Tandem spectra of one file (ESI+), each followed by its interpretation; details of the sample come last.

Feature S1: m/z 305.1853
79.053 47 C6H7+
81.070 458 C6H9+
84.045 36
84.081 534 C5H10N+
85.082 35
120.081 49 C8H10N+
121.029 174 C7H5O2+
122.032 37
123.117 312 C9H15+
148.039 41 C8H6NO2+
149.024 999 C8H5O3+
150.024 41
232.095 112 C13H14NO3+ (loss of C4H11N)
305.183 218 precursor
What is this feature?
Ion C17H25N2O3+, likely [M+H]+ of C17H24N2O3; structure open. Confidence 0.86. RT = 2.4 min.
Ranked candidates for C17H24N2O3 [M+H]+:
  CC1(C)CC(NC(=O)c2ccccc2C(=O)O)CC(C)(C)N1, p=22%
  CC1(C)CC(NC(=O)c2ccc3c(c2)OCO3)CC(C)(C)N1, p=5%
  other, p=73%

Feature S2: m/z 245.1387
81.035 51
83.049 999 C5H7O+
84.052 140
85.027 75 C4H5O2+
91.052 107
95.084 56 C7H11+
101.060 133 C5H9O2+
102.065 43
111.044 125 C6H7O2+
112.047 48
145.064 53 C10H9O+
169.090 64
186.090 44
187.097 121 C9H15O4+ (loss of C3H6O)
What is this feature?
Tentative composition C12H21O5+. Confidence 0.51. RT = 2.5 min

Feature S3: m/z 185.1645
81.070 999 C6H9+
84.080 909 C5H10N+
94.065 225 C6H8N+ (loss of C4H13NO)
95.086 121 C7H11+ (loss of C3H10N2O)
98.984 359
112.077 619 C6H10NO+ (loss of C4H11N)
112.118 124
123.115 692
125.000 351
140.069 227
156.971 188
168.144 191
174.986 157
185.162 496
What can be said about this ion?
Tentative composition C10H21N2O+. Confidence 0.59. RT = 0.5 min

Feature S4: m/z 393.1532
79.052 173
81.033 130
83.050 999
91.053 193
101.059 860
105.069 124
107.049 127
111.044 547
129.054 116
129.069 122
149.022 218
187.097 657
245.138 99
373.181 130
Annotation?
Formula candidates: C18H26NaO8+ (score 0.14, explains 86%). RT = 2.8 min

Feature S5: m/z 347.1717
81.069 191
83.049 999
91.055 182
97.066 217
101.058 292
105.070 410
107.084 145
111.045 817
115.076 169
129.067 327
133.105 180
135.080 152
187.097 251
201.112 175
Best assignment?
Neutral losses: C6H10O4 to 201.112. Fragments with one fitting formula: 105.070 C8H9+, 91.055 C7H7+. Formula candidates: C17H23N4O4+ (score 0.18, explains 82%). RT = 2.9 min

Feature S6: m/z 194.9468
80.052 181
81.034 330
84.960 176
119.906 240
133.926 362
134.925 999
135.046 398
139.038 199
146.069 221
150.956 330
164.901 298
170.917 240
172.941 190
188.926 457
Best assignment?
Neutral losses: CO2 to 150.956, C2H4O2 to 134.925. RT = 0.8 min

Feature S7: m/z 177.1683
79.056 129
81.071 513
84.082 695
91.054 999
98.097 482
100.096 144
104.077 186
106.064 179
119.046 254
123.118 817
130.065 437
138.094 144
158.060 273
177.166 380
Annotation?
Unknown. RT = 2.3 min

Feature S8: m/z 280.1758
79.054 169 C6H7+
81.071 144
82.064 129
83.048 999 C5H7O+
91.057 136
101.061 712 C5H9O2+
105.070 144 C8H9+
107.050 123 C7H7O+
111.044 732 C6H7O2+
129.054 211 C6H9O3+
141.093 133
187.098 571
245.139 476 C12H21O5+ (loss of H2O + NH3)
246.146 116
What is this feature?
Tentative composition C12H26NO6+. The call may need more than this one scan. Confidence 0.57. RT = 2.5 min

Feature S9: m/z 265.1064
79.054 108 C6H7+
83.054 80
91.055 65 C7H7+
93.067 88
94.075 56
103.055 62 C8H7+
121.031 157
143.047 90
143.087 77
148.067 69
149.024 999 C8H5O3+
150.029 99
162.098 58
207.066 127 C11H11O4+ (loss of C3H6O)
Identity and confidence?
Tentative composition C14H17O5+. Confidence 0.53. RT = 2.6 min

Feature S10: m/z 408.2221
81.034 141 C5H5O+
81.072 153
83.049 578 C5H7O+
91.053 159 C7H7+
101.060 657 C5H9O2+
111.044 448 C6H7O2+
121.028 243 C7H5O2+
129.052 206
129.069 133 C10H9+
131.086 201 C10H11+
149.024 999 C8H5O3+
187.095 943 C9H15O4+
245.135 191 C12H21O5+
373.182 206 C18H29O8+ (loss of H2O + NH3)
Annotation?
Ion C18H34NO9+, likely [M+NH4]+ of C18H30O9; structure open. Likely class: Carboxylic acids and derivatives. A better scan would help confirm this. Confidence 0.93. RT = 2.8 min.
Ranked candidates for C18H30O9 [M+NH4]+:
  CC(COC(=O)CCCCC(=O)O)OCC(C)OC(=O)CCCCC(=O)O, p=17%
  CC(COCC(C)OC(=O)CCCCC(=O)O)OC(=O)CCCCC(=O)O (in silico), p=7%
  other, p=76%

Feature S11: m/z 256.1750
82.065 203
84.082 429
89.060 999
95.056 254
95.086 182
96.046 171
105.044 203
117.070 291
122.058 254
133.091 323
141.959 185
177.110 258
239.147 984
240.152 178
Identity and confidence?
Neutral losses: NH3 to 239.147. Fragments with one fitting formula: 96.046 C5H6NO+, 95.086 C7H11+, 84.082 C5H10N+. RT = 2.4 min

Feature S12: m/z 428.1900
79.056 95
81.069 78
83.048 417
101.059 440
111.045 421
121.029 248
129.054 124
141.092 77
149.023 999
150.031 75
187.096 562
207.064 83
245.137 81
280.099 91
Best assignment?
Fragments with one fitting formula: 141.092 C8H13O2+. RT = 2.8 min

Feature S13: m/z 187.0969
79.055 103 C6H7+
81.035 317 C5H5O+
81.069 103 C6H9+
83.049 999 C5H7O+
101.061 397 C5H9O2+ (loss of C4H6O2)
110.012 76
111.045 414 C6H7O2+ (loss of C3H8O2)
116.971 66
119.058 68
127.074 66 C7H11O2+ (loss of C2H4O2)
129.053 66 C6H9O3+ (loss of C3H6O)
141.088 160
142.078 74
187.096 963 precursor
Which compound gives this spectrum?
Ion C9H15O4+, likely [M+H]+ of C9H14O4; structure open. Confidence 0.78. RT = 2.5 min

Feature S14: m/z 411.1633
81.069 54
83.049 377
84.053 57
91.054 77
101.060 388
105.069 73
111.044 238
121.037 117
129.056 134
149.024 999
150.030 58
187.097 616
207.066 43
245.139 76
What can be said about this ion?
Formula candidates: C20H27O9+ (score 0.27, explains 89%). RT = 2.8 min

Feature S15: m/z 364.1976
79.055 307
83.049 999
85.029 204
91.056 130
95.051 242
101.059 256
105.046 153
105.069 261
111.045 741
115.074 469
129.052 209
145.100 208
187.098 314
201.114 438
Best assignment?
Fragments with one fitting formula: 85.029 C4H5O2+, 79.055 C6H7+. RT = 2.9 min

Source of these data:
Source: Mus musculus
Instrument: maXis
Material: heart tissue
Health: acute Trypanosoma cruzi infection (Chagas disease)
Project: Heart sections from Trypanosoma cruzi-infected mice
